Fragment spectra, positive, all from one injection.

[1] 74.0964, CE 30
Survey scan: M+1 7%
46.0651:4[C2H8N+ (C2H4 lost)] 56.0494:1 74.0964:100[precursor]
Assignment: Composition C4H12N+; not identified further. Retention 428 s.

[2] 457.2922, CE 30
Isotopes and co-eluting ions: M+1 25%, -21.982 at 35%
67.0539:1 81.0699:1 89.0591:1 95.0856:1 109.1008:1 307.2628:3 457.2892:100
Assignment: By mass alone: 109.1008 C8H13+, 95.0856 C7H11+, 81.0699 C6H9+, 67.0539 C5H7+. Candidate ion formulas, none certain: C26H42NaO5+ (88% of fragment height). Retention 428 s.

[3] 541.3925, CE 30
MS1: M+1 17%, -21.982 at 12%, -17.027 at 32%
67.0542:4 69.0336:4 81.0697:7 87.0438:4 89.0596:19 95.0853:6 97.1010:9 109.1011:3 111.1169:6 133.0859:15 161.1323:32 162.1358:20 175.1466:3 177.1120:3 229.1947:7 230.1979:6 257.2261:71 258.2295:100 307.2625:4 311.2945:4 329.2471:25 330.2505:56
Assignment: Composition C30H54NO7+; not identified further. What was isolated is the M+1 isotope of that ion. Retention 429 s.

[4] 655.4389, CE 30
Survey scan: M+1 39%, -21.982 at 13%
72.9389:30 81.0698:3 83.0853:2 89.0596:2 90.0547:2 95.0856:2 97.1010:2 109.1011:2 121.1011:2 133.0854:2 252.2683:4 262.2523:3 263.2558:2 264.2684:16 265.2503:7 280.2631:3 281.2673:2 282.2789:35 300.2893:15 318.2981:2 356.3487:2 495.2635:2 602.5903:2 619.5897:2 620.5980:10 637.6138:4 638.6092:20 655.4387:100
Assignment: Composition C34H64NaO10+; not identified further. Another ion of the same compound would help confirm this. Much of the strong signal is not assigned to this ion. Retention 430 s.

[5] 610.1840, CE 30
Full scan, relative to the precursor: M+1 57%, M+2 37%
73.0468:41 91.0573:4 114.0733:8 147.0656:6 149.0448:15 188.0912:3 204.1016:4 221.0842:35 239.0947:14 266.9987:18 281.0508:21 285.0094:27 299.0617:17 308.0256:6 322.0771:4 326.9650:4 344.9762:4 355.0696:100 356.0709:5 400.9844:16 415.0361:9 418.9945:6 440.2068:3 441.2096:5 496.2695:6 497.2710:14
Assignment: By mass alone: 149.0448 C5H9O5+, 147.0656 C6H11O4+. Retention 430 s.

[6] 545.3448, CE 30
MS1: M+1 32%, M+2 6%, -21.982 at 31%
89.0594:1 307.2628:1[C20H35O2+] 545.3423:100[precursor]
Assignment: [M+Na]+ of C30H50O7; best candidate, uncertain: CC(C)C1=CC2=CCC3C(C)(C(=O)OCCOCCOCCOCCOCCO)CCCC3(C)C2CC1. Another ion of the same compound would help confirm this. Retention 431 s.

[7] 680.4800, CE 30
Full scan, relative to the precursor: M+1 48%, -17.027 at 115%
439.2033:9[C26H32O4P+] 495.2657:100[C30H40O4P+] 496.2698:5 551.3282:100[C34H48O4P+] 552.3298:5 607.3911:45[C38H56O4P+ (C4H11N lost)] 663.4553:7[C42H64O4P+ (NH3 lost)]
Assignment: [M+NH4]+ of C42H63O4P; best candidate, uncertain: Tris(2,4-di-tert-butylphenyl)phosphate, CC(C)(C)c1ccc(OP(=O)(Oc2ccc(C(C)(C)C)cc2C(C)(C)C)Oc2ccc(C(C)(C)C)cc2C(C)(C)C)c(C(C)(C)C)c1. Class: Organic phosphoric acids and derivatives. Retention 431 s.
Chance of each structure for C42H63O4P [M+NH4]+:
- Tris(2,4-di-tert-butylphenyl)phosphate, CC(C)(C)c1ccc(OP(=O)(Oc2ccc(C(C)(C)C)cc2C(C)(C)C)Oc2ccc(C(C)(C)C)cc2C(C)(C)C)c(C(C)(C)C)c1 0.63
- not listed 0.37

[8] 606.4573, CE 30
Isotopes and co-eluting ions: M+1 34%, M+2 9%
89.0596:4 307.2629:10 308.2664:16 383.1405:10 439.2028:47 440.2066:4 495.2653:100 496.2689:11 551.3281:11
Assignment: Composition C32H64NO9+; not identified further. This scan alone may not settle the call. Much of the strong signal is not assigned to this ion. Retention 431 s.

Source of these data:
Source: Lacticaseibacillus casei
Mass spectrometer: Thermo Orbitrap Exploris 120
Sample metadata: material: bacterial cells; treatment: hydrogen peroxide oxidative stress; dose: 1.5 mM; time: 2 hours; medium: MRS; method: positive ion mode, reversed phase; genotype: evolved strain
Project: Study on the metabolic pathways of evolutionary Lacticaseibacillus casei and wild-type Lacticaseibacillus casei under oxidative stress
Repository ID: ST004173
